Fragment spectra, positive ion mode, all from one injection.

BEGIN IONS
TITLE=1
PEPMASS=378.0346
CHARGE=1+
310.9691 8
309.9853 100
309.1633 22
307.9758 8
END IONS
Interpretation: Reads as inorganic or metal-containing ion. It comes off at 20.4 min. Collision energy 35.

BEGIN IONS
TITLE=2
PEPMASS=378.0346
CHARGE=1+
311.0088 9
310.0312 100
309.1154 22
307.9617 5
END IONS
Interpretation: Reads as inorganic or metal-containing ion. A better scan would help confirm this. It comes off at 20.2 min. Collision energy 35.

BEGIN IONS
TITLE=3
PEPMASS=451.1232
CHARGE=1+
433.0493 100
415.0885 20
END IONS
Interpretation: Best ion formula, uncertain: C21H23O11+. A better scan would help confirm this. Much of the strong signal is not assigned to this ion. It comes off at 20.2 min. Collision energy 35.

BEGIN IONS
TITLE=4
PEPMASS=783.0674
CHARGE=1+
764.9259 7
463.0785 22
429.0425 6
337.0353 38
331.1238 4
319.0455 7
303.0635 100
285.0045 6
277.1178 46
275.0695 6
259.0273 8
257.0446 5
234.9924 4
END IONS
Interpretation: The ion is C34H23O22+. A better scan would help confirm this. It comes off at 20.0 min. Collision energy 35.
Peaks: 463.0785 = C28H15O7+; 319.0455 = C15H11O8+; 303.0635 = C19H11O4+; 275.0695 = C18H11O3+; 257.0446 = C14H9O5+; 234.9924 = C3H7O12+

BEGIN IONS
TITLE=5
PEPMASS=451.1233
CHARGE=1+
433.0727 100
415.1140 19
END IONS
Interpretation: Best ion formula, uncertain: C21H23O11+. A better scan would help confirm this. Much of the strong signal is not assigned to this ion. It comes off at 20.0 min. Collision energy 35.

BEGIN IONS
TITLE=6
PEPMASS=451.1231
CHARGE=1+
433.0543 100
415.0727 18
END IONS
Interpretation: Best ion formula, uncertain: C21H23O11+. A better scan would help confirm this. Much of the strong signal is not assigned to this ion. It comes off at 20.2 min. Collision energy 35.

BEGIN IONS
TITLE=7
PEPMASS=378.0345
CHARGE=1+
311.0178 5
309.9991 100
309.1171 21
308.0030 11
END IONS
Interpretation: Reads as inorganic or metal-containing ion. A better scan would help confirm this. It comes off at 20.4 min. Collision energy 35.

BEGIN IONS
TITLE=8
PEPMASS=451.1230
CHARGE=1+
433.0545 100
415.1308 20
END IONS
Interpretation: Best ion formula, uncertain: C21H23O11+. A better scan would help confirm this. Much of the strong signal is not assigned to this ion. It comes off at 20.1 min. Collision energy 35.

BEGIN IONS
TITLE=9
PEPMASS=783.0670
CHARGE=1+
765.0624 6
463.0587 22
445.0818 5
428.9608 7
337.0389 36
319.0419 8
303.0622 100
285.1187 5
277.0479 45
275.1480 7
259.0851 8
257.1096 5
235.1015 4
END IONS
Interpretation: Best ion formula, uncertain: C34H23O22+. A better scan would help confirm this. It comes off at 20.2 min. Collision energy 35.
Peaks: 765.0624 = C34H21O21+; 303.0622 = C19H11O4+; 277.0479 = C17H9O4+

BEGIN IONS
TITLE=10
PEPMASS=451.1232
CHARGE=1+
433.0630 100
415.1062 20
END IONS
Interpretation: Best ion formula, uncertain: C21H23O11+. A better scan would help confirm this. Much of the strong signal is not assigned to this ion. It comes off at 20.1 min. Collision energy 35.

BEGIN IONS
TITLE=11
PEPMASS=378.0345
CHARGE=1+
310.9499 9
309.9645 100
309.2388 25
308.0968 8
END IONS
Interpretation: Reads as inorganic or metal-containing ion. A better scan would help confirm this. It comes off at 20.1 min. Collision energy 35.

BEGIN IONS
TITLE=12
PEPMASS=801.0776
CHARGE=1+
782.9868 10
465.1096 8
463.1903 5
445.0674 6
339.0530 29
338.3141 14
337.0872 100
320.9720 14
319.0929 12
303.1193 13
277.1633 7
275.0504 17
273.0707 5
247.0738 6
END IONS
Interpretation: Best ion formula, uncertain: C34H25O23+. Another ion of the same compound would help confirm this. It comes off at 20.2 min. Collision energy 35.
Peaks: 337.0872 = C23H13O3+; 320.9720 = C9H5O13+; 303.1193 = C24H15+; 247.0738 = C17H11O2+

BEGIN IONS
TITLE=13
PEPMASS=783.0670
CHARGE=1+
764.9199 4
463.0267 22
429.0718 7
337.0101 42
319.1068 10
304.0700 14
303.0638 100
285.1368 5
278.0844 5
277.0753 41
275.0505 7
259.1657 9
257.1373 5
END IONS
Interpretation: Best ion formula, uncertain: C34H23O22+. A better scan would help confirm this. It comes off at 20.2 min. Collision energy 35.
Peaks: 303.0638 = C19H11O4+

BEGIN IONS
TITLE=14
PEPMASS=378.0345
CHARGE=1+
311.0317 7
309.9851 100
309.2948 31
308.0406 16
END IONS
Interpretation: Reads as inorganic or metal-containing ion. A better scan would help confirm this. It comes off at 20.3 min. Collision energy 35.

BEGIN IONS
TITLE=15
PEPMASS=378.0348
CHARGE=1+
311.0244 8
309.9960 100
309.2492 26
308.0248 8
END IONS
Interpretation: Reads as inorganic or metal-containing ion. A better scan would help confirm this. It comes off at 19.9 min. Collision energy 35.

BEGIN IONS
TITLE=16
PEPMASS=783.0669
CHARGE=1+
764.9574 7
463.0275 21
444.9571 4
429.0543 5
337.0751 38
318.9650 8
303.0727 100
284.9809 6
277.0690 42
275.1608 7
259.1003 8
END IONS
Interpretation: Best ion formula, uncertain: C34H23O22+. A better scan would help confirm this. It comes off at 20.1 min. Collision energy 35.

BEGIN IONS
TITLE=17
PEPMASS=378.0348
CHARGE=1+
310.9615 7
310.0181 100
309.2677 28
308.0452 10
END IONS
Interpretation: Reads as inorganic or metal-containing ion. A better scan would help confirm this. It comes off at 20.0 min. Collision energy 35.

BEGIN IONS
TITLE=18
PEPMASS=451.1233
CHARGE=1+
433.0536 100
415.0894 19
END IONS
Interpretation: Best ion formula, uncertain: C21H23O11+. A better scan would help confirm this. Much of the strong signal is not assigned to this ion. It comes off at 19.9 min. Collision energy 35.

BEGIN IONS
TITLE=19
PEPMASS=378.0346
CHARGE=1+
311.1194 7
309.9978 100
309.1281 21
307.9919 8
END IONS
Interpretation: Reads as inorganic or metal-containing ion. A better scan would help confirm this. It comes off at 20.1 min. Collision energy 35.

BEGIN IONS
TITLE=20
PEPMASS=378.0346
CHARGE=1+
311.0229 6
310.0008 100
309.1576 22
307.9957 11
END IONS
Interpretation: Reads as inorganic or metal-containing ion. A better scan would help confirm this. It comes off at 20.2 min. Collision energy 35.

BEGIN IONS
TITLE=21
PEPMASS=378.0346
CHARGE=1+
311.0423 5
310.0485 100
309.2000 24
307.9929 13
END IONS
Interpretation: Reads as inorganic or metal-containing ion. A better scan would help confirm this. It comes off at 20.2 min. Collision energy 35.

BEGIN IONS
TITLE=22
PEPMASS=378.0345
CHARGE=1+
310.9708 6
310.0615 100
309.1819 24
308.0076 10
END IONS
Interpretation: Reads as inorganic or metal-containing ion. A better scan would help confirm this. It comes off at 20.4 min. Collision energy 35.

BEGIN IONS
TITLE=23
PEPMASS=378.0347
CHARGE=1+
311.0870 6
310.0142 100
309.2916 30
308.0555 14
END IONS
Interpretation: Reads as inorganic or metal-containing ion. A better scan would help confirm this. It comes off at 20.2 min. Collision energy 35.

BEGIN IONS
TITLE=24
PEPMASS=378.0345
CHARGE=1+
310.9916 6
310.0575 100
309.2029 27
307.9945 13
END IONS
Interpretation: Reads as inorganic or metal-containing ion. A better scan would help confirm this. It comes off at 20.3 min. Collision energy 35.

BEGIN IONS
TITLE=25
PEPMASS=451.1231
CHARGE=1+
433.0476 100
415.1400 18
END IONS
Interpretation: Best ion formula, uncertain: C21H23O11+. A better scan would help confirm this. Much of the strong signal is not assigned to this ion. It comes off at 20.1 min. Collision energy 35.

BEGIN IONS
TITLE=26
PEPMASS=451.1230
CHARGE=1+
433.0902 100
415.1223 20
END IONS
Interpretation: Best ion formula, uncertain: C21H23O11+. A better scan would help confirm this. Much of the strong signal is not assigned to this ion. It comes off at 20.0 min. Collision energy 35.

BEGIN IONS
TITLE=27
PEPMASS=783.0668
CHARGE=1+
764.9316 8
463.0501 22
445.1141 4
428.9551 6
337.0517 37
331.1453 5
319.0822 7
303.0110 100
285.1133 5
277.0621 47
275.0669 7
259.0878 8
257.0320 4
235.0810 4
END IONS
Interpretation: Best ion formula, uncertain: C34H23O22+. A better scan would help confirm this. It comes off at 20.0 min. Collision energy 35.
Peaks: 463.0501 = C20H15O13+

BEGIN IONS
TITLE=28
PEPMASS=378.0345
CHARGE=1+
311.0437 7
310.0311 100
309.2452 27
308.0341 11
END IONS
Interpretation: Reads as inorganic or metal-containing ion. A better scan would help confirm this. It comes off at 20.0 min. Collision energy 35.

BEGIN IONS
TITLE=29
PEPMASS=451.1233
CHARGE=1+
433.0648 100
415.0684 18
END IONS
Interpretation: Best ion formula, uncertain: C21H23O11+. A better scan would help confirm this. Much of the strong signal is not assigned to this ion. It comes off at 20.2 min. Collision energy 35.

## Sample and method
Listed for the study as a whole: Jatropha curcas, blank sample
Instrument: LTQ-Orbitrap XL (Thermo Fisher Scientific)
Sample: organism: Jatropha curcas; isolate: KDRI2022_SE15_JC0002; dev stage: stage 2; tissue: fruit
Project: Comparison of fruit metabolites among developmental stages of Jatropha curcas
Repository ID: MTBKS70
